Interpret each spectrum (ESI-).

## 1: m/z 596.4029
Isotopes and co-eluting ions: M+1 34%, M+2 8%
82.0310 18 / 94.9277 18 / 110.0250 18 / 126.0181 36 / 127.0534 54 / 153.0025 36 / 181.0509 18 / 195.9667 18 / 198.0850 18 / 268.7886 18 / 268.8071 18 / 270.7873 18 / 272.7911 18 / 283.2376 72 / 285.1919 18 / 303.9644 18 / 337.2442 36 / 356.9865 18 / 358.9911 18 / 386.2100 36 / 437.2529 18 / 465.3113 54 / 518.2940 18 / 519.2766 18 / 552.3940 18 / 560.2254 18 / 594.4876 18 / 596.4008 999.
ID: Low-mass fragments fit 110.0250 C5H4NO2-, 82.0310 C4H4NO-. No formula scored well. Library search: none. Observed at 3.3 min.

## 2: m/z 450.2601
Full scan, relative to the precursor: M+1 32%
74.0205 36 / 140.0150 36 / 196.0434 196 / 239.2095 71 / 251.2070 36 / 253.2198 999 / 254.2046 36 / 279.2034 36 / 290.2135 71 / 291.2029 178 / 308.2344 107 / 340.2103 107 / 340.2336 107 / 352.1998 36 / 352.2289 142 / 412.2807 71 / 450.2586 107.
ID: Best ion formula, uncertain: C21H41NO7P-. A better scan would help confirm this. Observed at 3.3 min.

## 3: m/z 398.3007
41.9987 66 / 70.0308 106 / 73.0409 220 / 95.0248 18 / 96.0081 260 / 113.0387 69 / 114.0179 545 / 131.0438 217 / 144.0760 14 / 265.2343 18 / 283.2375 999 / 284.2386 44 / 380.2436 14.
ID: Low-mass fragments fit 73.0409 C2H5N2O-, 70.0308 C3H4NO-. No formula scored well. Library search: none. Observed at 3.3 min.

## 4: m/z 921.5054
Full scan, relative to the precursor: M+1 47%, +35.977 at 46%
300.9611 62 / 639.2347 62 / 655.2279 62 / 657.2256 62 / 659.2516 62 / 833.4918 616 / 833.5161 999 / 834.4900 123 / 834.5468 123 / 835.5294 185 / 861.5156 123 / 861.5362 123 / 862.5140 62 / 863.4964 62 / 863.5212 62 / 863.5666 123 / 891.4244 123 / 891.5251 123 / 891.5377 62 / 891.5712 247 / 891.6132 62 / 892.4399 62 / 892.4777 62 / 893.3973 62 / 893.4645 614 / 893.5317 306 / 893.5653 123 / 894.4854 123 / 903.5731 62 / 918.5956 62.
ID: Best ion formula, uncertain: C43H77F3O15P-. This ion alone may not settle the call. Observed at 3.3 min.

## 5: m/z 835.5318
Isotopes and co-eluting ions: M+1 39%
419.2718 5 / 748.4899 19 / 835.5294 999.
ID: Likely the lipid PS 40:6 (C46H78NO10P, [M-H]-). What was isolated is the M+1 isotope of that ion. (p = 0.81). Observed at 3.3 min.

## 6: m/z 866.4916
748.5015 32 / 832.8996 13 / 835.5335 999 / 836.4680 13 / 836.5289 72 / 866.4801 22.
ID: Best ion formula, uncertain: C45H72NO15-. Much of the strong signal is not assigned to this ion. Observed at 3.3 min.

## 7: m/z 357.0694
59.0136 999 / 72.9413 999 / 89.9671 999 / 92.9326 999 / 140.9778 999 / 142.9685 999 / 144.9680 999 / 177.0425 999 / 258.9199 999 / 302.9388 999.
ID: Reads as inorganic or metal-containing ion. (p = 0.65). Observed at 3.3 min.

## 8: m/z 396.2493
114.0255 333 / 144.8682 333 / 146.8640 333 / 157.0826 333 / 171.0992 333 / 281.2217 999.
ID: Best ion formula, uncertain: C20H34N3O5-. This ion alone may not settle the call. The spectrum may be mixed. Observed at 3.3 min.

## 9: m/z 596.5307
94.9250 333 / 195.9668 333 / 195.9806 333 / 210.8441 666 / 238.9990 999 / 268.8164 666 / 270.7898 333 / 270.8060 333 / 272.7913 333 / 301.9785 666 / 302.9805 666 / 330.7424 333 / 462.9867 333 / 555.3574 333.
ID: Reads as inorganic or metal-containing ion. (p = 0.65). Observed at 3.4 min.

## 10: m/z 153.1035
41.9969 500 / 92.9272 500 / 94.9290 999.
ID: Best ion formula, uncertain: C8H13N2O-. Much of the strong signal is not assigned to this ion. Observed at 3.4 min.

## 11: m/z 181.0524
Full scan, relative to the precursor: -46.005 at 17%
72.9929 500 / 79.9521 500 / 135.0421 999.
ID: Ion formula C9H9O4-; adduct and structure open. A better scan would help confirm this. Much of the strong signal is not assigned to this ion. Observed at 3.4 min.

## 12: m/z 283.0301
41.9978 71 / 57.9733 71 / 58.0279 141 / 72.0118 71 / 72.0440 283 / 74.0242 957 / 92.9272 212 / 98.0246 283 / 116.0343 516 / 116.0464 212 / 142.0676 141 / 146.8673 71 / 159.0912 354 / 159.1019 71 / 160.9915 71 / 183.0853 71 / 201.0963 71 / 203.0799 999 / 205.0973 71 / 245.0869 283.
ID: Low-mass fragments fit 116.0343 C4H6NO3-, 74.0242 C2H4NO2-, 72.0440 C3H6NO-. Possible markers: 74.0242 (glycinate). No formula scored well. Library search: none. Observed at 3.4 min.

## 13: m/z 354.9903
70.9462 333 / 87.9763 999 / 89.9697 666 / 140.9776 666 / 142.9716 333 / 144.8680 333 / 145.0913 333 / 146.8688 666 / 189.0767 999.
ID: Reads as inorganic or metal-containing ion. (p = 0.65). Observed at 3.4 min.

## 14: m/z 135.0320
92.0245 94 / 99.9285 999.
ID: Best ion formula, uncertain: C5H3N4O-. A better scan would help confirm this. Much of the strong signal is not assigned to this ion. The spectrum may be mixed. Observed at 3.5 min.

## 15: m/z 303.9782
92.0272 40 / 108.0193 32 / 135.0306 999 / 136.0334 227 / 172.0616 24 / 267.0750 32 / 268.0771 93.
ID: Formula candidates: C9H8NO7P2-, score 0.25. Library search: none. The spectrum may be mixed. Observed at 3.5 min.

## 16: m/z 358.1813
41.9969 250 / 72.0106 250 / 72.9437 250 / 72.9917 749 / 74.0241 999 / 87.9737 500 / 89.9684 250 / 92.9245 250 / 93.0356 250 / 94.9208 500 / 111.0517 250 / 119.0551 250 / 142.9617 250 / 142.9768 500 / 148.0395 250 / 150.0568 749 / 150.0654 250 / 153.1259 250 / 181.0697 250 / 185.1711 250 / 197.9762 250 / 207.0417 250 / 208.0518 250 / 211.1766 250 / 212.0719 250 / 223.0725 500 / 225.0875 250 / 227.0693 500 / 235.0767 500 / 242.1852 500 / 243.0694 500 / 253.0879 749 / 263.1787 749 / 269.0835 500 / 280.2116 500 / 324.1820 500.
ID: Low-mass fragments fit 74.0241 C2H4NO2-, 72.9917 C2HO3-, 72.0106 C2H2NO2-. Possible markers: 74.0241 (glycinate). No formula scored well. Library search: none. Observed at 3.5 min.

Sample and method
Species: Homo sapiens
Acquired on: ABI Sciex 6600 TripleTOF
Genotype: wild type
Material: Cultured cells
Strain: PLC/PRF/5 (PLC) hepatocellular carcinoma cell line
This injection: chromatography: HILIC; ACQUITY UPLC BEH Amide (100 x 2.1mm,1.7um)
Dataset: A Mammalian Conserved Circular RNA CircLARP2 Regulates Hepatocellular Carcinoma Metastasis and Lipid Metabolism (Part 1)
